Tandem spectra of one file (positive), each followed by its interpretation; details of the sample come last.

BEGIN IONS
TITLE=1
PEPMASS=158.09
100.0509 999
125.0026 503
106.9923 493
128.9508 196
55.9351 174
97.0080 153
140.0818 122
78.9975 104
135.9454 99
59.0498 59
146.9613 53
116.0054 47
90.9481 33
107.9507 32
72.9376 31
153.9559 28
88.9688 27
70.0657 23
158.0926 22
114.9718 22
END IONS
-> Fragments with one fitting formula: 100.0509 C3H6N3O+, 59.0498 C3H7O+. RT = 1.8 min

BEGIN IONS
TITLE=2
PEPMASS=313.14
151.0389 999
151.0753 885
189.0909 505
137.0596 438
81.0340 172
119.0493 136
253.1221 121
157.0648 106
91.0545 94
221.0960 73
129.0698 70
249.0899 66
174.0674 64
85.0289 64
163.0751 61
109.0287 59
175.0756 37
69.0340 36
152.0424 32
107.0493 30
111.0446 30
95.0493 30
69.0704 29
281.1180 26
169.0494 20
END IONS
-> Fragments with one fitting formula: 129.0698 C10H9+, 109.0287 C6H5O2+, 91.0545 C7H7+, 85.0289 C4H5O2+, 81.0340 C5H5O+. RT = 1.8 min

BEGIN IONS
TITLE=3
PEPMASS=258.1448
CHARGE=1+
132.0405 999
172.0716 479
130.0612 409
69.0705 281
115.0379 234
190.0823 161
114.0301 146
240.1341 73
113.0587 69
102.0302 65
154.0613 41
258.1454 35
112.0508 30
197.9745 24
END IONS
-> Fragments with one fitting formula: 172.0716 C6H10N3O3+, 69.0705 C5H9+. RT = 1.9 min

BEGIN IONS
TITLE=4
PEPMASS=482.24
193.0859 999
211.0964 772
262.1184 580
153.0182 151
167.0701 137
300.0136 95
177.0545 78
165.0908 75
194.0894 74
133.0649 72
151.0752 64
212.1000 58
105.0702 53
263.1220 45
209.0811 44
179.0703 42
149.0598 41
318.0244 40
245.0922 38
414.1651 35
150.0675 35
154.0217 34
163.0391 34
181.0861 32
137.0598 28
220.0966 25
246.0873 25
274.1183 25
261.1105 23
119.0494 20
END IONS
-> Fragments with one fitting formula: 105.0702 C8H9+. RT = 1.9 min

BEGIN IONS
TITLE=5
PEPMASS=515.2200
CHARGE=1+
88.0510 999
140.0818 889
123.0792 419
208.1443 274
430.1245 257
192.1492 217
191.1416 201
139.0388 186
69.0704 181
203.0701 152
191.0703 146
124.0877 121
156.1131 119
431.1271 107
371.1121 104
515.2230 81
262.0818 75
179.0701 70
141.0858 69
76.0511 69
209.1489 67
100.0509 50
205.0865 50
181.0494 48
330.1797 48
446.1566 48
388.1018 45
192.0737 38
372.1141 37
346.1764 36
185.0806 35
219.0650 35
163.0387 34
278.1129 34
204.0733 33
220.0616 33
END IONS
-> Fragments with one fitting formula: 156.1131 C7H14N3O+, 140.0818 C6H10N3O+, 100.0509 C3H6N3O+, 69.0704 C5H9+. RT = 1.9 min

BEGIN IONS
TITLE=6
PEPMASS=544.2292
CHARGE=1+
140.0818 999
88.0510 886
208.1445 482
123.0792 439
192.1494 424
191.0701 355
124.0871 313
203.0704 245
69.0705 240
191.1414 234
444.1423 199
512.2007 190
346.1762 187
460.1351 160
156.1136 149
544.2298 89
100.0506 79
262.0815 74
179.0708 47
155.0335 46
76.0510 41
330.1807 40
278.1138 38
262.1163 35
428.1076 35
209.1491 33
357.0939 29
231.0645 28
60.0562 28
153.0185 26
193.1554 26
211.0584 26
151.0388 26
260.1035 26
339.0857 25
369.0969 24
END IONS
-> Fragments with one fitting formula: 156.1136 C7H14N3O+, 140.0818 C6H10N3O+, 124.0871 C6H10N3+, 100.0506 C3H6N3O+, 69.0705 C5H9+. RT = 2.0 min

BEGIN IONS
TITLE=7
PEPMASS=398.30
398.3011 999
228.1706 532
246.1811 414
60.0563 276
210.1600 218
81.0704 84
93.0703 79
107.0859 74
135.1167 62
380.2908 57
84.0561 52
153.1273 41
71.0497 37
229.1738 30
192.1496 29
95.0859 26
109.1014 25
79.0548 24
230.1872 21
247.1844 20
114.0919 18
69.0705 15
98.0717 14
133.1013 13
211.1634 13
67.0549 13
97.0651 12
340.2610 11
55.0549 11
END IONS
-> Fragments with one fitting formula: 153.1273 C10H17O+, 107.0859 C8H11+, 93.0703 C7H9+, 84.0561 C3H6N3+, 81.0704 C6H9+, 71.0497 C4H7O+. RT = 2.1 min

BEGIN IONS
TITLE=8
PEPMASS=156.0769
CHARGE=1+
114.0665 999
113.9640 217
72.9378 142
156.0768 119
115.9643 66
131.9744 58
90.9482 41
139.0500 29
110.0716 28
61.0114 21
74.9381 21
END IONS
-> Fragments with one fitting formula: 114.0665 C4H8N3O+. RT = 2.2 min

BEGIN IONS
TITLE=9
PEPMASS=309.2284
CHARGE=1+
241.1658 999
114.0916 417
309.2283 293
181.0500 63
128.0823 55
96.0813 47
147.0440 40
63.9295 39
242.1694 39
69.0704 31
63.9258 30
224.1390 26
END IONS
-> Fragments with one fitting formula: 128.0823 C5H10N3O+, 114.0916 C6H12NO+. RT = 2.3 min

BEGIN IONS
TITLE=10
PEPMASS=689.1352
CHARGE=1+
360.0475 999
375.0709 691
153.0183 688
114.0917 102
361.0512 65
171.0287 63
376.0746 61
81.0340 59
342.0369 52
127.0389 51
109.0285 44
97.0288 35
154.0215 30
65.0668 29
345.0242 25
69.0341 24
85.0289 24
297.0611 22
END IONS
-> Fragments with one fitting formula: 127.0389 C6H7O3+, 114.0917 C6H12NO+, 81.0340 C5H5O+. RT = 2.4 min

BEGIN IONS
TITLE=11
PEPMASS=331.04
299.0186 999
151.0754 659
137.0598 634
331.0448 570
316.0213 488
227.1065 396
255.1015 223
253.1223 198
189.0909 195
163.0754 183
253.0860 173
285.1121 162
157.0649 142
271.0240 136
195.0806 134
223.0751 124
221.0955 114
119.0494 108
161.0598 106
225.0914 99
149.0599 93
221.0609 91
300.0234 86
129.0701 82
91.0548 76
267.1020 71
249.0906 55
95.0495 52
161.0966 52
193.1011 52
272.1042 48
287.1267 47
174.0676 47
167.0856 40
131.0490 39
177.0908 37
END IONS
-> Reads as calcium adduct ion (CaC11H17NO6S+). Confidence 0.55. RT = 2.5 min

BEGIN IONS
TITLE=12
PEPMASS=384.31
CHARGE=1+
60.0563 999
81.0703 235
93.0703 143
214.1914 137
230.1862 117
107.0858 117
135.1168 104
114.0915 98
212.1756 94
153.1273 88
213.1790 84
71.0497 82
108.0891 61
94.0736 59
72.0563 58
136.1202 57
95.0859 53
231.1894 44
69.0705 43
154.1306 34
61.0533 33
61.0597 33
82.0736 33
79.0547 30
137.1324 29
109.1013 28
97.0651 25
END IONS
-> Fragments with one fitting formula: 153.1273 C10H17O+, 114.0915 C6H12NO+, 107.0858 C8H11+, 95.0859 C7H11+, 93.0703 C7H9+, 81.0703 C6H9+, 71.0497 C4H7O+. RT = 2.6 min

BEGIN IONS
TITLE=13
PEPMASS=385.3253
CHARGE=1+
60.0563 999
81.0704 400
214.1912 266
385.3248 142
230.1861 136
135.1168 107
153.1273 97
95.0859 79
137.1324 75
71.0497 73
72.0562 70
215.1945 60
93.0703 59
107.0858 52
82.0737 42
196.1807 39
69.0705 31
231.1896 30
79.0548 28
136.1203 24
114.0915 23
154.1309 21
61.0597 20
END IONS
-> Fragments with one fitting formula: 153.1273 C10H17O+, 137.1324 C10H17+, 107.0858 C8H11+, 95.0859 C7H11+, 93.0703 C7H9+, 81.0704 C6H9+, 72.0562 C2H6N3+, 71.0497 C4H7O+. RT = 2.6 min

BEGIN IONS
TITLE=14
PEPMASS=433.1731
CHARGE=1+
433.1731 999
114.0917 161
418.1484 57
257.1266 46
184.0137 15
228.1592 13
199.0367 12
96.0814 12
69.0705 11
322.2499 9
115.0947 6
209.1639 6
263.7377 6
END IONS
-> Fragments with one fitting formula: 114.0917 C6H12NO+, 96.0814 C6H10N+, 69.0705 C5H9+. RT = 2.6 min

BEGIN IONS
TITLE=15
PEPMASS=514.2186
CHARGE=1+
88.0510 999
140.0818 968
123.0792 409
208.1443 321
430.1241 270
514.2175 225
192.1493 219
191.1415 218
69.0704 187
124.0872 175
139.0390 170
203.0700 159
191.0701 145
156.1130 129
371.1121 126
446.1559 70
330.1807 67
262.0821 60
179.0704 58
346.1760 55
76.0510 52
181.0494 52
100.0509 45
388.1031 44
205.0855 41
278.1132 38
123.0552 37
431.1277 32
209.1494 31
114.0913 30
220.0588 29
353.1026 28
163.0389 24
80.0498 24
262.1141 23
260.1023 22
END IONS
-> Fragments with one fitting formula: 156.1130 C7H14N3O+, 140.0818 C6H10N3O+, 139.0390 C7H7O3+, 124.0872 C6H10N3+, 69.0704 C5H9+. RT = 2.7 min

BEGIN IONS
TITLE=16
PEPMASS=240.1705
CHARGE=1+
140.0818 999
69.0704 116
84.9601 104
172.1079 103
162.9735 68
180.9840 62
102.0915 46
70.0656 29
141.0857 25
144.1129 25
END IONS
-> Fragments with one fitting formula: 172.1079 C7H14N3O2+, 140.0818 C6H10N3O+, 69.0704 C5H9+. RT = 2.7 min

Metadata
Sample origin: Euphorbiaceae
Acquired on: Q-Exactive Plus
Study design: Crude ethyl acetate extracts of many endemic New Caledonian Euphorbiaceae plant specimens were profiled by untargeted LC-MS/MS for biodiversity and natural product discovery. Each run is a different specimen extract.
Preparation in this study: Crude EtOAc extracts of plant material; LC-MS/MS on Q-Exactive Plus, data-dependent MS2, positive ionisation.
This injection: material: plant crude extract; method: Q-Exactive Plus, ddMS2, positive mode; setting: New Caledonia; extract: ethyl acetate
Study: New Caledonian Euphorbiaceae part2
